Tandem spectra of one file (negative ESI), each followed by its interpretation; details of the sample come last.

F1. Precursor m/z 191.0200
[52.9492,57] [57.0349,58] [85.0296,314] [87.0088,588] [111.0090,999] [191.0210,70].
Likely Citric acid, O=C(O)CC(O)(CC(=O)O)C(=O)O or a close isomer (C6H8O7, [M-H]-). Likely class: Carboxylic acids and derivatives. RT 838 s. CE 77.
Candidates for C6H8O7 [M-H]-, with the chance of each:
Citric acid, O=C(O)CC(O)(CC(=O)O)C(=O)O (0.40)
2-(dioxiran-3-ylmethyl)-2-hydroxybutanedioic acid, O=C(O)CC(O)(CC1OO1)C(=O)O (0.06)
2-[(3R)-3,5,5-trihydroxy-2-oxooxolan-3-yl]acetic acid, O=C(O)CC1(O)CC(O)(O)OC1=O (0.05)
not listed (0.49)
Peak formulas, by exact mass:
57.0349 C3H5O-
85.0296 C4H5O2-
87.0088 C3H3O3-
111.0090 C5H3O3-
191.0210 C6H7O7- precursor

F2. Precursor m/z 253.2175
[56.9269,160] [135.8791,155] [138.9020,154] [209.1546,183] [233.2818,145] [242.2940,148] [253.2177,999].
Tentatively the lipid FA 16:1 (C16H30O2, [M-H]-). RT 838 s. CE 77.

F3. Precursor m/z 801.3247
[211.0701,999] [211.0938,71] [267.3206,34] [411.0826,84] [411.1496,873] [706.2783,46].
Best ion formula, uncertain: C30H50N8NaO16-. Another ion of the same compound would help confirm this. RT 838 s. CE 77.
Peak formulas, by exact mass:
211.0938 C6H15N2O6-

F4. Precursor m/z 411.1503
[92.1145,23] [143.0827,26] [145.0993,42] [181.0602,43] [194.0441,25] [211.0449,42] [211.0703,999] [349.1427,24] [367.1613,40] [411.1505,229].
Likely alanyl-gamma-glutamyl-meso-diaminopimelic acid, CC(N)C(=O)NC(CCC(=O)NC(CCCC(N)C(=O)O)C(=O)O)C(=O)O or a close isomer (C15H26N4O8, [M+Na-2H]-). Another ion of the same compound would help confirm this. RT 838 s. CE 77.
Peak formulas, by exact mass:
181.0602 C6H10N2NaO3-
211.0449 C5H8N4NaO4-
211.0703 C7H12N2NaO4-
367.1613 C14H24N4NaO6-
411.1505 C15H24N4NaO8- precursor

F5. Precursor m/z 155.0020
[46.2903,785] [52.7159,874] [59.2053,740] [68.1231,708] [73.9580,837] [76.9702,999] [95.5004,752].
Best ion formula, uncertain: C3H7O5S-. This scan alone may not settle the call. Much of the strong signal is not assigned to this ion. RT 838 s. CE 77.

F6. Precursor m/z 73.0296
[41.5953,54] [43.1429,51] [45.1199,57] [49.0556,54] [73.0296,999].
Best ion formula, uncertain: C3H5O2-. This scan alone may not settle the call. RT 838 s. CE 77.

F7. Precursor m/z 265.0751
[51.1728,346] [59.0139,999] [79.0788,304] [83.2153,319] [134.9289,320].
Best ion formula, uncertain: C10H17O6S-. This scan alone may not settle the call. Much of the strong signal is not assigned to this ion. RT 839 s. CE 77.

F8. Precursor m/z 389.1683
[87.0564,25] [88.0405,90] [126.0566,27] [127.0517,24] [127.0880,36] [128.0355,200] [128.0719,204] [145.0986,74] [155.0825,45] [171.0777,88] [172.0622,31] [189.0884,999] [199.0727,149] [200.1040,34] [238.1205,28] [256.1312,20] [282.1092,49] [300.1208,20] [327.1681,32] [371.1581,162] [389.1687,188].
Likely alanyl-gamma-glutamyl-meso-diaminopimelic acid, CC(N)C(=O)NC(CCC(=O)NC(CCCC(N)C(=O)O)C(=O)O)C(=O)O or a close isomer (C15H26N4O8, [M-H]-). RT 839 s. CE 77.
Candidates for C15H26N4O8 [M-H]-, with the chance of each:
alanyl-gamma-glutamyl-meso-diaminopimelic acid, CC(N)C(=O)NC(CCC(=O)NC(CCCC(N)C(=O)O)C(=O)O)C(=O)O (0.74)
CC(N)C(=O)NC(CCC(=O)O)C(=O)NC(CCCC(N)C(=O)O)C(=O)O (0.05)
not listed (0.21)
Peak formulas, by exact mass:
88.0405 C3H6NO2-
128.0355 C5H6NO3-
128.0719 C6H10NO2-
145.0986 C6H13N2O2-
155.0825 C7H11N2O2-
171.0777 C7H11N2O3-
189.0884 C7H13N2O4-
199.0727 C8H11N2O4-
282.1092 C12H16N3O5-
371.1581 C15H23N4O7-
389.1687 C15H25N4O8- precursor

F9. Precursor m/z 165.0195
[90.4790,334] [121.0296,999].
Ion C8H5O4-, likely [M-H]- of C8H6O4; structure open. This scan alone may not settle the call. RT 839 s. CE 77.
Peak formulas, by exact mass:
121.0296 C7H5O2-

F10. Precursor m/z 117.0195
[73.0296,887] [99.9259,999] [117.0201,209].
Composition C4H5O4-; not identified further. The spectrum may be mixed. RT 839 s. CE 77.

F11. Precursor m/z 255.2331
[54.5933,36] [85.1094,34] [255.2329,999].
Best ion formula, uncertain: C16H31O2-. This scan alone may not settle the call. RT 840 s. CE 77.

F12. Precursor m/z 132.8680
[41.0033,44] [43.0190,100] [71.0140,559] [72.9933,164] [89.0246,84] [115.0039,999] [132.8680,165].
No confident formula. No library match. The spectrum may be mixed. RT 840 s. CE 77.

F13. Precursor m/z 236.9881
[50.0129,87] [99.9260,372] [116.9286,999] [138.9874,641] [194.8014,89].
Reads as inorganic or metal-containing ion. RT 840 s. CE 77.

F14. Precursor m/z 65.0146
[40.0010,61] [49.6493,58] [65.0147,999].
Best ion formula, uncertain: C3HN2-. This scan alone may not settle the call. RT 841 s. CE 77.

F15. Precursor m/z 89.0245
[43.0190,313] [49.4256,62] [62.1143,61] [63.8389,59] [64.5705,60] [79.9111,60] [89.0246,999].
Composition C3H5O3-; not identified further. This scan alone may not settle the call. RT 841 s. CE 77.
Peak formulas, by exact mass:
43.0190 C2H3O-
89.0246 C3H5O3- precursor

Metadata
Acquired on: Thermo Orbitrap Exploris 240
Run type: pooled QC
This injection: material: Bacterial cells
Dataset: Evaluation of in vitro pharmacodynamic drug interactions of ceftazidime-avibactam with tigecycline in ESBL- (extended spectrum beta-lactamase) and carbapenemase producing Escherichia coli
